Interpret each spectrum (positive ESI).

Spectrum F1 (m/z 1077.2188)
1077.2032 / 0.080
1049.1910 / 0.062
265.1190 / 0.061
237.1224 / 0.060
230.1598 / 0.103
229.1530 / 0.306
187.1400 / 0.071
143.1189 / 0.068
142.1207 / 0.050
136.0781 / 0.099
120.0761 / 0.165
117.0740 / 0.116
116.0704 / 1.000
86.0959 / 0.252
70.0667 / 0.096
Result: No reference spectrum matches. No formula scored well. Small ions: 116.0704 C5H10NO2+, 86.0959 C5H12N+. Elutes at 5.4 min.

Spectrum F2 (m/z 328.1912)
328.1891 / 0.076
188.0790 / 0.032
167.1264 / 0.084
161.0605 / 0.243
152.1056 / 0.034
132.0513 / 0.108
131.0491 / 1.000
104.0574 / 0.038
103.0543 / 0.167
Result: The ion is C20H26NO3+. This scan alone may not settle the call. Elutes at 6.8 min.
Peaks:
  103.0543: C8H7+
  131.0491: C9H7O+
  328.1891: C20H26NO3+ precursor

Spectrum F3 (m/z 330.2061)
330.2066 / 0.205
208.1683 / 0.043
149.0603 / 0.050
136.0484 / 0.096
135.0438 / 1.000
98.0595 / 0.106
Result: Tentatively Piperamide-C9:1, O=C(CCCCCCC=Cc1ccc2c(c1)OCO2)N1CCCC1 (C20H27NO3, [M+H]+). Elutes at 7.0 min.
Ranked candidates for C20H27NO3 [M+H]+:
  Piperamide-C9:1, O=C(CCCCCCC=Cc1ccc2c(c1)OCO2)N1CCCC1 (0.63)
  none of these (0.37)
Peaks:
  98.0595: C5H8NO+
  135.0438: C8H7O2+
  149.0603: C9H9O2+
  208.1683: C13H22NO+
  330.2066: C20H28NO3+ precursor

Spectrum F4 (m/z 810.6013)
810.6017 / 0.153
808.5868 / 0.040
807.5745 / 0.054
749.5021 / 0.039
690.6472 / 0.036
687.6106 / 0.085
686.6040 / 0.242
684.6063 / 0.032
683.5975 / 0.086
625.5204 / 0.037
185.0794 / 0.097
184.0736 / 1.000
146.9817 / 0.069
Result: Likely formula C46H84NO8P ([M+H]+, ion C46H85NO8P+). Elutes at 8.7 min.
Peaks:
  184.0736: C5H15NO4P+
  683.5975: C45H79O4+
  810.6017: C46H85NO8P+ precursor

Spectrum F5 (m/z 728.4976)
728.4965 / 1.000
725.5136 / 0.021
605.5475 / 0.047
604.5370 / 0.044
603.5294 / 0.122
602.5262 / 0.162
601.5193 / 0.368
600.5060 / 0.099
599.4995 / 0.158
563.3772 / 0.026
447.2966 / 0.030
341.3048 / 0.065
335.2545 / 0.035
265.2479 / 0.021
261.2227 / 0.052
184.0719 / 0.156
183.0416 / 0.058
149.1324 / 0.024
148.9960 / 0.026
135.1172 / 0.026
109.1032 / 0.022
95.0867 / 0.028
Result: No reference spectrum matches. No formula scored well. Small ions: 149.1324 C11H17+, 135.1172 C10H15+. Elutes at 9.8 min.

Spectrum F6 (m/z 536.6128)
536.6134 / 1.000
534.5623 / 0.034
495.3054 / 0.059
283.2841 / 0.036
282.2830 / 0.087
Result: Best ion formula, uncertain: C37H78N+. Elutes at 9.8 min.

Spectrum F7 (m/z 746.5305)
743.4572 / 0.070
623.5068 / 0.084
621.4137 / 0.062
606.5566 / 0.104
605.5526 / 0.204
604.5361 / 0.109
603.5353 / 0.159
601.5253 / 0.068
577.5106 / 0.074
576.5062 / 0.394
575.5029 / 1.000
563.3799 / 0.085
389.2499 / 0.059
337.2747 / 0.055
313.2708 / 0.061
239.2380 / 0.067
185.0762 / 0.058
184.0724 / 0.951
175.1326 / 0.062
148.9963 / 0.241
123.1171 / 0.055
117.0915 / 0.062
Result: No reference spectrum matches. No formula scored well. Small ions: 123.1171 C9H15+, 117.0915 C6H13O2+. Elutes at 9.9 min.

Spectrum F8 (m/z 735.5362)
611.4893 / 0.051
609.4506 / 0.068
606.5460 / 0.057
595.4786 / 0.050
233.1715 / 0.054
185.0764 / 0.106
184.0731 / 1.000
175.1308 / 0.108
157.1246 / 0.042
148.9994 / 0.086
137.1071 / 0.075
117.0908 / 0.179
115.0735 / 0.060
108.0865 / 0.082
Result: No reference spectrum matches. No formula scored well. Small ions: 137.1071 C8H13N2+, 117.0908 C6H13O2+. Elutes at 10.0 min.

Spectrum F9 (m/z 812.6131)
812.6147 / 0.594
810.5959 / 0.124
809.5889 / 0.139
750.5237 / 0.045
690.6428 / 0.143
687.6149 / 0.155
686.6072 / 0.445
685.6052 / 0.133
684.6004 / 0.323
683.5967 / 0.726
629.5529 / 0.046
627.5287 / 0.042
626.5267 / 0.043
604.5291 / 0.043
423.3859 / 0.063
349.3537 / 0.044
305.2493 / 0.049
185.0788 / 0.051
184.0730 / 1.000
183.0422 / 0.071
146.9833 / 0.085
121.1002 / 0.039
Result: Likely formula C46H86NO8P ([M+H]+, ion C46H87NO8P+). This scan alone may not settle the call. Elutes at 10.1 min.
Peaks:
  146.9833: C4H4O4P+
  183.0422: C5H12O5P+
  184.0730: C5H15NO4P+
  604.5291: C38H70NO4+
  626.5267: C37H73NO4P+
  683.5967: C45H79O4+
  686.6072: C44H80NO4+
  812.6147: C46H87NO8P+ precursor

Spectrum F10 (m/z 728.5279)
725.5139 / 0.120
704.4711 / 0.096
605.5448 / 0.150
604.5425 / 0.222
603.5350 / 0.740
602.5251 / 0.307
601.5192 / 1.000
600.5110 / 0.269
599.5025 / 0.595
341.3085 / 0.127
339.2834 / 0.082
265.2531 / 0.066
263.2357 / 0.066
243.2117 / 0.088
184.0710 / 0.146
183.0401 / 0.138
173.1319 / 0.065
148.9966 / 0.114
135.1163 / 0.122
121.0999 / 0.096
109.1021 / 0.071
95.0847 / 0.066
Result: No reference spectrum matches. No formula scored well. Small ions: 173.1319 C13H17+, 135.1163 C10H15+, 95.0847 C7H11+. Elutes at 10.3 min.

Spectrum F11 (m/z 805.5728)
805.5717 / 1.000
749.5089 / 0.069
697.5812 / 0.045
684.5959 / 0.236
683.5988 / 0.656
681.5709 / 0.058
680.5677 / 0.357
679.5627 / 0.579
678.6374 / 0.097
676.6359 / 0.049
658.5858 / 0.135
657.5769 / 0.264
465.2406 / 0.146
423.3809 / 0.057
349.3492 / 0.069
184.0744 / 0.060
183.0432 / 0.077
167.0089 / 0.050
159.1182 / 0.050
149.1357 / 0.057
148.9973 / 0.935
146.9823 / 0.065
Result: Best ion formula, uncertain: C45H83NaO8P+. This ion alone may not settle the call. Elutes at 10.7 min.
Peaks:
  146.9823: C2H5NaO4P+
  148.9973: C2H7NaO4P+
  183.0432: C12H7O2+
  657.5769: C41H78NaO4+
  749.5089: C41H75NaO8P+ loss of C4H8
  805.5717: C45H83NaO8P+ precursor

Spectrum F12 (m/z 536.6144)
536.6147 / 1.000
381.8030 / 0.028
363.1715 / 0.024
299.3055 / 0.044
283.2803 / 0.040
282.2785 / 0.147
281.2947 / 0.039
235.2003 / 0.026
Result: Best ion formula, uncertain: C37H78N+. Elutes at 11.6 min.

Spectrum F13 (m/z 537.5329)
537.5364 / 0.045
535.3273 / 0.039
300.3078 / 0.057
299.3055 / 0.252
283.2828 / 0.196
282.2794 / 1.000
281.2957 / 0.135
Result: Tentatively N-[2-(hexadecanoylamino)ethyl]hexadecanamide, CCCCCCCCCCCCCCCC(=O)NCCNC(=O)CCCCCCCCCCCCCCC or a related isomer (C34H68N2O2, [M+H]+). Likely class: Fatty Acyls. Elutes at 12.0 min.
Ranked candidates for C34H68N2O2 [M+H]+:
  N-[2-(hexadecanoylamino)ethyl]hexadecanamide, CCCCCCCCCCCCCCCC(=O)NCCNC(=O)CCCCCCCCCCCCCCC (0.68)
  none of these (0.32)
Peaks:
  281.2957: C18H37N2+
  282.2794: C18H36NO+
  299.3055: C18H39N2O+
  537.5364: C34H69N2O2+ precursor

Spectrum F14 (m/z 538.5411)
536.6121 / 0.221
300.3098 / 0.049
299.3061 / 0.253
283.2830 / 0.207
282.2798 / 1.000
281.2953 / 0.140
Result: Likely formula C34H68N2O2 ([M+H]+, ion C34H69N2O2+). What was isolated is the M+1 isotope of that ion. Elutes at 12.0 min.

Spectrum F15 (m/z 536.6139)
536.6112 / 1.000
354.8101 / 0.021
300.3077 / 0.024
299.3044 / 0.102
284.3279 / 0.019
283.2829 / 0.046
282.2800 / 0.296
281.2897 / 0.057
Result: Best ion formula, uncertain: C37H78N+. Elutes at 12.1 min.

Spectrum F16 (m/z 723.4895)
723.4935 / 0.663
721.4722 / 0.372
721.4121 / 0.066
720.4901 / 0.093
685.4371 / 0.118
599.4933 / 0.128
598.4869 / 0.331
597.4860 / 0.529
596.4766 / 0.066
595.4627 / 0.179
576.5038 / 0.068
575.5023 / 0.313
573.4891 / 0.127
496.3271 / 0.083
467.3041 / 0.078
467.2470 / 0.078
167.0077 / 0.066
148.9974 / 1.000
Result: Tentatively CCCCCC=CCC=CCCCCCCCC(=O)OCC(COP(=O)(O)OCC)OC(=O)CCCCCCCCCCCCCCC or a related isomer (C39H73O8P, [M+Na]+). Elutes at 12.8 min.
Ranked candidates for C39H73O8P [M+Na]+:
  1-palmitoyl-2-linoleoyl-glycero-3-phosphoethanol, CCCCCC=CCC=CCCCCCCCC(=O)OC(COC(=O)CCCCCCCCCCCCCCC)COP(=O)(O)OCC (0.30)
  CCCCCC=CCC=CCCCCCCCC(=O)OCC(COP(=O)(O)OCC)OC(=O)CCCCCCCCCCCCCCC (0.20)
  CCCCCC=CCC=CCCCCCCCC(=O)OC(COC(=O)C(C)CCCCCCCCCCCCC)COP(=O)(O)OCC (0.04)
  none of these (0.46)
Peaks:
  148.9974: C2H7NaO4P+
  167.0077: C2H9NaO5P+
  573.4891: C37H65O4+
  723.4935: C39H73NaO8P+ precursor

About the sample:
Source given for the study: food metagenome
Mass spectrometer: maXis
Extract: ethanol-water
Method: C18 reverse phase, positive ESI, maXis Impact HD
Material: food
Title: GFOP - Food - Plate1-26;28
